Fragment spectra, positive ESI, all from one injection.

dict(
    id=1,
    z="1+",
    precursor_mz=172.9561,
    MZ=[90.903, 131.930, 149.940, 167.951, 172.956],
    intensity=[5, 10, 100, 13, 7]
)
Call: Reads as inorganic or metal-containing ion. Retention time: 8.8 min.

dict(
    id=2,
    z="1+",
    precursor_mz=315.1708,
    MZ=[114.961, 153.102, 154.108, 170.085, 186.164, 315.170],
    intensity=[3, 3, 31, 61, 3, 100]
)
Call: Not annotated. Retention time: 9.5 min.

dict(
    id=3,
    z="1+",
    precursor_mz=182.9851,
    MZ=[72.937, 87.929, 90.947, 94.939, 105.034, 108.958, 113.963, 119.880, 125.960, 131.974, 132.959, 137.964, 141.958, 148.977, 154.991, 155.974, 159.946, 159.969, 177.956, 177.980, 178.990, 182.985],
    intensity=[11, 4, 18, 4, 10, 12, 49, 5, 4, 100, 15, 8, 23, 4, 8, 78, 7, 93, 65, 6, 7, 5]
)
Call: Reads as inorganic or metal-containing ion. Retention time: 8.3 min.

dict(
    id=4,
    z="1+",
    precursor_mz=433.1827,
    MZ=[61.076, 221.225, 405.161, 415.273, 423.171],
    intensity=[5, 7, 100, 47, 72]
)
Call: Best ion formula, uncertain: C21H30NaO8+. This scan alone may not settle the call. Some main peaks are unassigned, so the spectrum may be mixed. Retention time: 9.4 min.

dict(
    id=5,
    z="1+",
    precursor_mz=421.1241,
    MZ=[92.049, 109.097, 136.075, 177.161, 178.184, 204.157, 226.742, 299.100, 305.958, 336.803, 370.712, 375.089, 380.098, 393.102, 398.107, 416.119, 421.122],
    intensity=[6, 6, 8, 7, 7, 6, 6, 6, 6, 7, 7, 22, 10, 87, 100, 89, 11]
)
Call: Not annotated. Retention time: 8.5 min.

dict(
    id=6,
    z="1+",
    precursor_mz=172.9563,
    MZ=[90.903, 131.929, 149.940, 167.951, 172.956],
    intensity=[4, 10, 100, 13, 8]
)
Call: Reads as inorganic or metal-containing ion. Retention time: 8.4 min.

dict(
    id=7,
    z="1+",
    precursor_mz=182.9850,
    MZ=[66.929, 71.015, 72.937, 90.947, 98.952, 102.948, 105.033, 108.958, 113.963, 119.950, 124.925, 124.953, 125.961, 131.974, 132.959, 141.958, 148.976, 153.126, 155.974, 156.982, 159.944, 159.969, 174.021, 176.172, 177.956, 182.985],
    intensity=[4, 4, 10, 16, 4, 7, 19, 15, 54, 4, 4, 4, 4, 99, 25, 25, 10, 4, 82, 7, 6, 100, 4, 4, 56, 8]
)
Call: Reads as inorganic or metal-containing ion. Retention time: 8.7 min.

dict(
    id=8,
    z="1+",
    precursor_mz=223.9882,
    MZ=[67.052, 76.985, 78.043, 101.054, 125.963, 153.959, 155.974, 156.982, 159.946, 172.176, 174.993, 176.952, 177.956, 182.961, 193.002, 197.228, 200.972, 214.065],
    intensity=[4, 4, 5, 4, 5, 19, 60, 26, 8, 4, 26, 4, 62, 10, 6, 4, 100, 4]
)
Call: Reads as inorganic or metal-containing ion. Retention time: 8.6 min.

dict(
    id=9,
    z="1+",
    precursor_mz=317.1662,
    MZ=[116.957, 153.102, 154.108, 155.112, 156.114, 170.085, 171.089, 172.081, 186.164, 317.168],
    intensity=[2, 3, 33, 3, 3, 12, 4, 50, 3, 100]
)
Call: No annotation. Retention time: 9.3 min.

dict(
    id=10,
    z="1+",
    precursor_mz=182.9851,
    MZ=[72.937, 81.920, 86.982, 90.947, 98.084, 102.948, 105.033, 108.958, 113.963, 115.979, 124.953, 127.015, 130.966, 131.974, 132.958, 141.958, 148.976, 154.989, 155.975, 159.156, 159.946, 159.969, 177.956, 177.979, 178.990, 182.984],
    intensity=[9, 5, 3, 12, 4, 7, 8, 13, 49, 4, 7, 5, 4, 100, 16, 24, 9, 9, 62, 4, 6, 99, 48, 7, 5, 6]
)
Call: Reads as inorganic or metal-containing ion. Retention time: 8.3 min.

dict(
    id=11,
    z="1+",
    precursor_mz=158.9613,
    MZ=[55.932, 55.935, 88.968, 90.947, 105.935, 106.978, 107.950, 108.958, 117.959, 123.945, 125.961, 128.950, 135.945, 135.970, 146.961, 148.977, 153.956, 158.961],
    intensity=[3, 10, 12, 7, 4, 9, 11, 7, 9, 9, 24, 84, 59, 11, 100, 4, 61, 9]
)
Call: Reads as inorganic or metal-containing ion. Retention time: 8.4 min.

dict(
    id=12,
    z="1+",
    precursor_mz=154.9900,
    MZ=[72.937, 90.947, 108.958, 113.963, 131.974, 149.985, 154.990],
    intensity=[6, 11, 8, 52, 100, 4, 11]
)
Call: Reads as inorganic or metal-containing ion. Retention time: 9.0 min.

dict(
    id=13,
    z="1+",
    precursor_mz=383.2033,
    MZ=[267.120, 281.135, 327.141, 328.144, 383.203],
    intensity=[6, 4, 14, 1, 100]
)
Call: [M+Na]+ of C18H32O7, probably Tributyl citrate, CCCCOC(=O)CC(O)(CC(=O)OCCCC)C(=O)OCCCC. Likely class: Carboxylic acids and derivatives. Retention time: 9.7 min.
Chance of each structure for C18H32O7 [M+Na]+: Tributyl citrate, CCCCOC(=O)CC(O)(CC(=O)OCCCC)C(=O)OCCCC, p=86%; tris(2-methylpropyl) 2-hydroxypropane-1,2,3-tricarboxylate, CC(C)COC(=O)CC(O)(CC(=O)OCC(C)C)C(=O)OCC(C)C, p=6%; none of these, p=8%
Peak formulas, by exact mass: m/z 267.120 C12H20NaO5+; m/z 281.135 C13H22NaO5+; m/z 327.141 C14H24NaO7+; m/z 383.203 C18H32NaO7+ (precursor)

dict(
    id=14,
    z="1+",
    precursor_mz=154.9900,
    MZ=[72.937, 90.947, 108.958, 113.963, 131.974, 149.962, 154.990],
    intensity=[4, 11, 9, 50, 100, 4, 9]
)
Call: Reads as inorganic or metal-containing ion. Retention time: 9.7 min.

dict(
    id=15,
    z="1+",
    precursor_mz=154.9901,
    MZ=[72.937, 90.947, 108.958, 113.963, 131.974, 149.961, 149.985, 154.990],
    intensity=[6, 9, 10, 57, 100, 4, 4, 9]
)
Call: Reads as inorganic or metal-containing ion. Retention time: 9.2 min.

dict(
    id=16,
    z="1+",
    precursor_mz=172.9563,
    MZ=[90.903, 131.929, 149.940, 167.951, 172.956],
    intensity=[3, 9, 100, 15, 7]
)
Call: Reads as inorganic or metal-containing ion. Retention time: 8.4 min.

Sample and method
Acquired on: LTQ Orbitrap Elite
Run type: blank
Dataset: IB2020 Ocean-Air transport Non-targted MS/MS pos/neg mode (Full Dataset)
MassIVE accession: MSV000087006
